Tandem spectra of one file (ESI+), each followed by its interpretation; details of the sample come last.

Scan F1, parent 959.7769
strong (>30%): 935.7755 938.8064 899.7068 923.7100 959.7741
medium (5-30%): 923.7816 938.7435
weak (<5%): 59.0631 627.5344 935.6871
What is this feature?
Ion formula probably C61H103N2O6+. This ion alone may not settle the call. It comes off at 9.9 min.

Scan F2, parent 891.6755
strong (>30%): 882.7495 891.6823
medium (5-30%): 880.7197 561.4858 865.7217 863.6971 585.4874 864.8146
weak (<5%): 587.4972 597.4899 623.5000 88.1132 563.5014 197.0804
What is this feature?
Ion formula probably C55H96KO6+. This ion alone may not settle the call. Some main peaks are unassigned, so the spectrum may be mixed. It comes off at 10.1 min.

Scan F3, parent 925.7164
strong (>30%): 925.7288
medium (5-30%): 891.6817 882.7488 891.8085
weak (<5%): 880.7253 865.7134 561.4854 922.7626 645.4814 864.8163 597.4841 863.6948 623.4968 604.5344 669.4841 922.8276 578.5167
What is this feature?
Ion formula probably C59H98NaO6+. It comes off at 10.1 min.
Annotated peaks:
  m/z 645.4814 C41H66NaO4+
  m/z 880.7253 C58H97NaO4+•
  m/z 925.7288 C59H98NaO6+ precursor

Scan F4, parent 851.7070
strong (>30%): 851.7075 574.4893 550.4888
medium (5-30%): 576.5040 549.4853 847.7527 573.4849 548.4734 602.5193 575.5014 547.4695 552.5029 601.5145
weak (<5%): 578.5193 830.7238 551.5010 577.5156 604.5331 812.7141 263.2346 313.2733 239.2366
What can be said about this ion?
Ion formula probably C53H96NaO6+. Class: Glycerolipids. It comes off at 10.2 min.

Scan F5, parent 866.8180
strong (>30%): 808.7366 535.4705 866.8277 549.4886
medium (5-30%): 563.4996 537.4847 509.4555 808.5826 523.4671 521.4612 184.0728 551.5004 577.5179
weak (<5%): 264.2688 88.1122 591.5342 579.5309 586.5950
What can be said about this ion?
Ion formula probably C54H108NO6+. Class: Glycerolipids. It comes off at 10.3 min.
Annotated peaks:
  m/z 509.4555 C32H61O4+
  m/z 537.4847 C34H65O4+
  m/z 551.5004 C35H67O4+
  m/z 808.7366 C50H98NO6+ (loss of C4H10)

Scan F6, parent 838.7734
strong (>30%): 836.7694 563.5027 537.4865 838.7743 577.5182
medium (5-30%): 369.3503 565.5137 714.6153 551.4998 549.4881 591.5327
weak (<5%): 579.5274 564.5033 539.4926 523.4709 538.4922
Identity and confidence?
Ion formula probably C52H102NO6+. It comes off at 10.5 min.

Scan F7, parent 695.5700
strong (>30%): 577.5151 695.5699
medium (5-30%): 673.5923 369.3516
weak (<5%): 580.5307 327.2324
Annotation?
Ion formula probably C47H76NaO2+. This ion alone may not settle the call. Some main peaks are unassigned, so the spectrum may be mixed. It comes off at 10.7 min.

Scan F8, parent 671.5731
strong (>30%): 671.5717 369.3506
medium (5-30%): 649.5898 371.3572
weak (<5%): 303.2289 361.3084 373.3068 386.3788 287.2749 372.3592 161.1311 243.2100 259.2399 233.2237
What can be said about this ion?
Tentatively the lipid CE 18:2 (C45H76O2, [M+Na]+). This ion alone may not settle the call. It comes off at 10.8 min.
Annotated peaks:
  m/z 303.2289 C18H32NaO2+
  m/z 671.5717 C45H76NaO2+ precursor

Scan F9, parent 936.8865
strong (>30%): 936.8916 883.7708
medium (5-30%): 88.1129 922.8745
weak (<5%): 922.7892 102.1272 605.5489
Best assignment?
Ion formula probably C59H118NO6+. A better scan would help confirm this. It comes off at 10.9 min.

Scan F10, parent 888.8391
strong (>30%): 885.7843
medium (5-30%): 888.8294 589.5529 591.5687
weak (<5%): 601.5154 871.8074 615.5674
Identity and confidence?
Ion formula probably C57H110NO5+. This ion alone may not settle the call. Some main peaks are unassigned, so the spectrum may be mixed. It comes off at 11.1 min.

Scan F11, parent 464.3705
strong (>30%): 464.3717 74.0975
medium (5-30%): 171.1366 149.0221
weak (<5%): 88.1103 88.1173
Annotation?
Ion formula probably C28H50NO4+. It comes off at 11.2 min.
Annotated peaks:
  m/z 74.0975 C4H12N+
  m/z 149.0221 C8H5O3+
  m/z 171.1366 C10H19O2+
  m/z 464.3717 C28H50NO4+ precursor

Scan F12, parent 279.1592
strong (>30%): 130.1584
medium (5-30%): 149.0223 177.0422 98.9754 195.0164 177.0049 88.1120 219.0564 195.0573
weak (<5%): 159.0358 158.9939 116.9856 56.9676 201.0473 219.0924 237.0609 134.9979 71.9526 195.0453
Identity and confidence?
Ion formula probably C16H23O4+. Some main peaks are unassigned, so the spectrum may be mixed. It comes off at 11.2 min.

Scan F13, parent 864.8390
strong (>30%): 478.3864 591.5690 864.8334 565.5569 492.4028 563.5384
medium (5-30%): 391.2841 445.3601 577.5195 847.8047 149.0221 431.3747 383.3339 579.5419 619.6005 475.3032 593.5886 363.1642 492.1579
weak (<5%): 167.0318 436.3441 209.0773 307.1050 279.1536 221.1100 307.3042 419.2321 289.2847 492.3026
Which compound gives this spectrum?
The ion is C55H110NO5+. It comes off at 11.3 min.

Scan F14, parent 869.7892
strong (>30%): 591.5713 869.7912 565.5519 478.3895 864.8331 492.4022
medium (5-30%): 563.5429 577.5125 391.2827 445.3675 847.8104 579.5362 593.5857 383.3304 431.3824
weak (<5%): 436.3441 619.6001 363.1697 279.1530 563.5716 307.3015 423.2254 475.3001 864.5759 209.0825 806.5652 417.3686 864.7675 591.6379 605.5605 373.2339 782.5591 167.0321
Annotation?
Ion formula probably C55H106NaO5+. It comes off at 11.3 min.
Annotated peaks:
  m/z 431.3824 C27H52NaO2+
  m/z 563.5429 C37H71O3+
  m/z 565.5519 C37H73O3+
  m/z 577.5125 C35H70NaO4+
  m/z 579.5362 C37H71O4+
  m/z 593.5857 C39H77O3+
  m/z 869.7912 C55H106NaO5+ precursor

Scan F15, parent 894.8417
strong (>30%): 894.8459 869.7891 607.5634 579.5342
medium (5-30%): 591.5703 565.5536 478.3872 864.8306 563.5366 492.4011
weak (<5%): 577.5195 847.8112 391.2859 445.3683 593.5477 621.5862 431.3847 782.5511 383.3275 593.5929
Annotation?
The ion is C56H112NO6+. Class: Glycerolipids. It comes off at 11.3 min.
Annotated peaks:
  m/z 391.2859 C24H39O4+
  m/z 445.3683 C29H49O3+
  m/z 478.3872 C29H52NO4+
  m/z 563.5366 C37H71O3+
  m/z 565.5536 C37H73O3+
  m/z 579.5342 C37H71O4+
  m/z 591.5703 C39H75O3+
  m/z 607.5634 C39H75O4+
  m/z 847.8112 C55H107O5+ (loss of CH5NO)
  m/z 864.8306 C55H110NO5+ (loss of CH2O)
  m/z 894.8459 C56H112NO6+ precursor

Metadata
Organism: Homo sapiens
Material: plasma
Project: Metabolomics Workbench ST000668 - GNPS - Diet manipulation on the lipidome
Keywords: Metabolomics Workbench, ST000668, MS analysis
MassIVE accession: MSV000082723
